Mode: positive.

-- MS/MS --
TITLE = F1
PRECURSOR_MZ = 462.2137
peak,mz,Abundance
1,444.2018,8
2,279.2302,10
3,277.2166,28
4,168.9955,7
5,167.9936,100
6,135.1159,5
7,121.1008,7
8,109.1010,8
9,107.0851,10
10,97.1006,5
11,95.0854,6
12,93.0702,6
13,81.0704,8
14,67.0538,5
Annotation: Small ions: 121.1008 C9H13+, 109.1010 C8H13+, 107.0851 C8H11+, 95.0854 C7H11+, 93.0702 C7H9+. Retention time: 13.6 min.

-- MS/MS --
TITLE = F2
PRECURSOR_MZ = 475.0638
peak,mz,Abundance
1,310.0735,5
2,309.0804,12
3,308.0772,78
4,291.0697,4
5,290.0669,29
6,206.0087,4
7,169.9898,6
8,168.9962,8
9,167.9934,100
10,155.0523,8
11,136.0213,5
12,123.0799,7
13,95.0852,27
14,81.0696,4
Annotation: Small ions: 123.0799 C8H11O+, 95.0852 C7H11+. Retention time: 13.8 min.

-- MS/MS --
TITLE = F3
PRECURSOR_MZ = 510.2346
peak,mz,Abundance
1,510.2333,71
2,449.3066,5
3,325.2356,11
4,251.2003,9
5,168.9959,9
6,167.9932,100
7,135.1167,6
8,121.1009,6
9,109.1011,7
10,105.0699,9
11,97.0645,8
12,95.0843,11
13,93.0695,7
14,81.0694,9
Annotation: Small ions: 135.1167 C10H15+, 121.1009 C9H13+, 109.1011 C8H13+, 105.0699 C8H9+, 97.0645 C6H9O+, 93.0695 C7H9+, 81.0694 C6H9+. Retention time: 13.7 min.

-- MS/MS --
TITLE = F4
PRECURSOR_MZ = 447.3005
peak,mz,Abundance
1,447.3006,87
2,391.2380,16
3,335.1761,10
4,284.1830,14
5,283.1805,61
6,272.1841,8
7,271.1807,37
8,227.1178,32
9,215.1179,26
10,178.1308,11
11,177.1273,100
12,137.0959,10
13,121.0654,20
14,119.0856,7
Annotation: Ion C29H39N2O2+, likely [M+H]+ of C29H38N2O2; structure open. (p = 0.78). Retention time: 13.8 min.
Peak formulas, by exact mass: m/z 119.0856 C9H11+; m/z 121.0654 C8H9O+; m/z 137.0959 C9H13O+; m/z 177.1273 C12H17O+; m/z 215.1179 C13H15N2O+; m/z 227.1178 C14H15N2O+; m/z 271.1807 C17H23N2O+; m/z 283.1805 C18H23N2O+; m/z 391.2380 C25H31N2O2+; m/z 447.3006 precursor

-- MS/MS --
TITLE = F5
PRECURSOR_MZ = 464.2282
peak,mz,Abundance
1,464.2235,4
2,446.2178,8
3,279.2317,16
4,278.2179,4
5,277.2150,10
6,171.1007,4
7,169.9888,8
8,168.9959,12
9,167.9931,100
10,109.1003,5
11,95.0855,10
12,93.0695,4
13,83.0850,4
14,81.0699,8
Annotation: Ion C25H38NO3S2+, likely [M+H]+ of C25H37NO3S2; structure open. Class: Benzothiazoles. (p = 0.75). Retention time: 13.7 min.
Peak formulas, by exact mass: m/z 81.0699 C6H9+; m/z 83.0850 C6H11+; m/z 93.0695 C7H9+; m/z 95.0855 C7H11+; m/z 109.1003 C8H13+; m/z 167.9931 C7H6NS2+; m/z 171.1007 C9H15O3+; m/z 277.2150 C18H29O2+; m/z 279.2317 C18H31O2+; m/z 446.2178 C25H36NO2S2+; m/z 464.2235 precursor
Possible structures for C25H37NO3S2 [M+H]+ (probability): O=C(O)CCCCCCCCCCCCCCCCC(=O)Sc1nc2ccccc2s1 (in silico), p=0.17; not listed, p=0.83

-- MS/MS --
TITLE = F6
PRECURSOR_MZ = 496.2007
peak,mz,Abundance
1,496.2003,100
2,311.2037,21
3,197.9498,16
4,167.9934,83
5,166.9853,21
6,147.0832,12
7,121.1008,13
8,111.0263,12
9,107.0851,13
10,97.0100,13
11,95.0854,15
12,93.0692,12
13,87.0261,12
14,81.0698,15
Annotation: Small ions: 121.1008 C9H13+, 107.0851 C8H11+, 95.0854 C7H11+, 93.0692 C7H9+, 81.0698 C6H9+. Retention time: 13.6 min.

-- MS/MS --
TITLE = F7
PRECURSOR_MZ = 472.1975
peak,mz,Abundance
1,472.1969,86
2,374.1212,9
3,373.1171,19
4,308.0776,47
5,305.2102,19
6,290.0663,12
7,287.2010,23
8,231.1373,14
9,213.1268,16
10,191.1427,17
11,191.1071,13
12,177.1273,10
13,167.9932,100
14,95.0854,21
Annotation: Small ions: 95.0854 C7H11+. Retention time: 13.8 min.

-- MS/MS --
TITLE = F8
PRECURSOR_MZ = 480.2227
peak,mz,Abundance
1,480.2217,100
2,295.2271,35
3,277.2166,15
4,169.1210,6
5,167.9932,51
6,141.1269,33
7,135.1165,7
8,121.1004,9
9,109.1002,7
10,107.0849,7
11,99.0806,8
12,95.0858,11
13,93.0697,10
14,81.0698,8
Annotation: Ion C25H38NO4S2+, likely [M+H]+ of C25H37NO4S2; structure open. Class: Benzothiazoles. (p = 0.75). Retention time: 13.5 min.
Peak formulas, by exact mass: m/z 81.0698 C6H9+; m/z 93.0697 C7H9+; m/z 95.0858 C7H11+; m/z 99.0806 C6H11O+; m/z 107.0849 C8H11+; m/z 109.1002 C8H13+; m/z 121.1004 C9H13+; m/z 135.1165 C10H15+; m/z 141.1269 C9H17O+; m/z 167.9932 C7H6NS2+; m/z 169.1210 C10H17O2+; m/z 277.2166 C18H29O2+; m/z 295.2271 C18H31O3+; m/z 480.2217 precursor

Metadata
Organism or sample type: Burkholderia cenocepacia
Mass spectrometer: impact II
Medium: M9 minimal medium
Method: positive mode, impact II
Strain: J2315
Extract: C18 SPE
Study: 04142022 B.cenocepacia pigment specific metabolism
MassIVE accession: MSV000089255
